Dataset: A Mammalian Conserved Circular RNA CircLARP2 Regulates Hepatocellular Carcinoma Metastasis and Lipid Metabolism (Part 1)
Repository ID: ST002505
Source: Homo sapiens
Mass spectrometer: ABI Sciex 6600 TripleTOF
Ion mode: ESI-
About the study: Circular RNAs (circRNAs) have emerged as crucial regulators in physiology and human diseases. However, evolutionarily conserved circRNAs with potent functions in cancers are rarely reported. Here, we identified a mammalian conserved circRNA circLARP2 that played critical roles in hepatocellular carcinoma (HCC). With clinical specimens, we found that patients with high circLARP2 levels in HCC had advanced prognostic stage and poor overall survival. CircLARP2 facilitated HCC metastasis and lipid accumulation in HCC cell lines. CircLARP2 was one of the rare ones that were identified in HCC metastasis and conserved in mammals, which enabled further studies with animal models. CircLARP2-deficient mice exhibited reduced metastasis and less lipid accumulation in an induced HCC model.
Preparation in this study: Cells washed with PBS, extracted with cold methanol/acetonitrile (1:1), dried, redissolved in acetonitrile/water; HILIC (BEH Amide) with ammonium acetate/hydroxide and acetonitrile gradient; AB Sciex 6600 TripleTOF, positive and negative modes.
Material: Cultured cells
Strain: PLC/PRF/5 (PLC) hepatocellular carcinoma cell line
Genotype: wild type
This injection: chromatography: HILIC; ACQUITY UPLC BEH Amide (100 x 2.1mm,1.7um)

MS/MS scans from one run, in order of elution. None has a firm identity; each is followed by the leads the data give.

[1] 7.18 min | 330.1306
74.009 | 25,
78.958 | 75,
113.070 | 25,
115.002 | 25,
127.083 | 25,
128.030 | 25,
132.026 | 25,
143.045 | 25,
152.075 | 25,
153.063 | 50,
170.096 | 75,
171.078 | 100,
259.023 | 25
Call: By mass alone: 143.045 C5H7N2O3-, 115.002 C4H3O4-. Formula: undetermined. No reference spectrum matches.

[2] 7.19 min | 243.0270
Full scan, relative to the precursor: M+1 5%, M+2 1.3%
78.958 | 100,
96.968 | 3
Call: C6H12O8P-; most likely C6H13O8P as [M-H]-. No structure assigned. Estimated probability 0.93.
Peak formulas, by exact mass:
78.958 O3P-

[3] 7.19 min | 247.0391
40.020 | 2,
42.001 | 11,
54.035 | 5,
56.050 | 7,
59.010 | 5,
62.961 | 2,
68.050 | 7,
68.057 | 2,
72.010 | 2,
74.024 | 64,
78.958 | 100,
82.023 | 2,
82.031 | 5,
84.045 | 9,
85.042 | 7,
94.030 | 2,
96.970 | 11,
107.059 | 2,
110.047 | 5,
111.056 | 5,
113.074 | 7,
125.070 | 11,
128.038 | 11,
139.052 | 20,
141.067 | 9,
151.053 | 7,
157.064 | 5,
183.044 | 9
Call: Ion formula C8H11N2O5S-; adduct and structure open. A better scan would help confirm this. Much of the strong signal is not assigned to this ion. The spectrum may be mixed.

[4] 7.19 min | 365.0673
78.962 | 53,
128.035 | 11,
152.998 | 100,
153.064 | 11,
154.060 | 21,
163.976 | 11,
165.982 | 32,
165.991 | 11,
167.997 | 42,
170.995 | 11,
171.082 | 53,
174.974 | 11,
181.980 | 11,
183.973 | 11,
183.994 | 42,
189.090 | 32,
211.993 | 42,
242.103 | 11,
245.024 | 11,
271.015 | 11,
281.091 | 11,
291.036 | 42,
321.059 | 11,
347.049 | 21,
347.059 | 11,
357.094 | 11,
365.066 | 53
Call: Precursor loses H2O to 347.059. By mass alone: 128.035 C5H6NO3-. Formula: undetermined. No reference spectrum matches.

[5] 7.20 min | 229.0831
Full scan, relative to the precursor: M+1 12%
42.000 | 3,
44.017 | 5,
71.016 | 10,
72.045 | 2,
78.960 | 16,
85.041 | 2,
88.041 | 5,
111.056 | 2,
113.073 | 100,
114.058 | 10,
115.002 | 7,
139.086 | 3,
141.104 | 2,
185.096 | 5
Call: [M-H]- of C9H14N2O5; probably H-Pro-Asp-OH, O=C(O)CC(NC(=O)C1CCCN1)C(=O)O or a near isomer. Estimated probability 0.75.
Peak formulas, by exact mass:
88.041 C3H6NO2-
113.073 C5H9N2O-
115.002 C4H3O4-
Structure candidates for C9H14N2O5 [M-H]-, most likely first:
H-Pro-Asp-OH, O=C(O)CC(NC(=O)C1CCCN1)C(=O)O: 75%
not listed: 25%

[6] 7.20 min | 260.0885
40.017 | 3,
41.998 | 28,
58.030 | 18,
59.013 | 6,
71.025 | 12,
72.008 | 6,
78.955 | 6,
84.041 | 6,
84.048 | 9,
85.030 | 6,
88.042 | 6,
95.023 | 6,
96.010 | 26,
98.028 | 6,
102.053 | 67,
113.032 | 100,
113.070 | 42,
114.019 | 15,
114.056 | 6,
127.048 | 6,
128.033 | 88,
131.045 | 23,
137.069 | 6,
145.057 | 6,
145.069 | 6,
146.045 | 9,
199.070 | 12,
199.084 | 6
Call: Ion formula C9H14N3O6-; adduct and structure open.

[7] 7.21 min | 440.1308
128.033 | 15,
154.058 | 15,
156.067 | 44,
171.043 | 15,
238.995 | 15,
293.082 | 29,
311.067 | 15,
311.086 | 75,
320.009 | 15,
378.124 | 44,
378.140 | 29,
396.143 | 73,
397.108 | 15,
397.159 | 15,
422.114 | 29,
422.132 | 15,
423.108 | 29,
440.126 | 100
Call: Precursor loses CO2 to 396.143, C5H7NO3 to 311.086. Formula: undetermined. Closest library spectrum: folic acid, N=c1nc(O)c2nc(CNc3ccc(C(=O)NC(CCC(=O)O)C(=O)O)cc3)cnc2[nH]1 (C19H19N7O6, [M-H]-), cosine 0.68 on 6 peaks; too weak to name it.

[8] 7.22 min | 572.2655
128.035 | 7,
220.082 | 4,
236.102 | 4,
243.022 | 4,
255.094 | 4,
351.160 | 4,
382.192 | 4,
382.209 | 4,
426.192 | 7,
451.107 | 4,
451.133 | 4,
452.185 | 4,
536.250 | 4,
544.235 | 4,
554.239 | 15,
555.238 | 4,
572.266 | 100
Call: Precursor loses NH3 to 555.238, C2H4 to 544.235. Tentative formulas, best first: C31H42NO7S- (score 0.08, explains 83%). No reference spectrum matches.
